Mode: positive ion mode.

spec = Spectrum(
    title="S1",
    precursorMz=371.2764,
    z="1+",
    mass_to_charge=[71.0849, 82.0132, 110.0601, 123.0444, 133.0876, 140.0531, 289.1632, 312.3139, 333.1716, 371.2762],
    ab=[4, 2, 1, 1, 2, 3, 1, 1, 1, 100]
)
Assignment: Not annotated. Observed at 1220 s.

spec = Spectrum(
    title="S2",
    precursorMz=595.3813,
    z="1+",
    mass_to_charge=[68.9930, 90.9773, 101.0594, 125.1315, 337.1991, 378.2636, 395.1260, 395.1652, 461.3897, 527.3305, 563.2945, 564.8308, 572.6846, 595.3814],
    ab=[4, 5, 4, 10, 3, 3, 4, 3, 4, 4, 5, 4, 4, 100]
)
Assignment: Unassigned. Observed at 1231 s.

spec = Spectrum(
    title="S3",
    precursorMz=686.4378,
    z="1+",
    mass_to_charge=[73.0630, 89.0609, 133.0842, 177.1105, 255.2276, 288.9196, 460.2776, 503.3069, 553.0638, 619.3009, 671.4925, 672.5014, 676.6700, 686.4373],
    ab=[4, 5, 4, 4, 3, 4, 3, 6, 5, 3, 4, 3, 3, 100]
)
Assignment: No confident match or formula. Observed at 1244 s.

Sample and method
Organism: Homo sapiens
Mass spectrometer: 6540 Q-TOF LC/MS
Study design: Human MAIT cells from healthy donors were stimulated for 16 h with cytokines (IL-12/IL-18), anti-CD3/CD28 antibodies or both, and compared with unstimulated cells. The study asks how TCR-dependent and TCR-independent stimulation change the intracellular metabolome.
Treatment: unstimulated control
Material: MAIT cells (CD161+ TCR Va7.2+), intracellular extract
Time: 16 h
Title: Metabolomics Workbench ST001653 - GNPS Mucosal-Associated-Invariant-T (MAIT) cells stimulated with IL-12/IL-12, anti-CD3/CD28 or both for 16 hours
Accession: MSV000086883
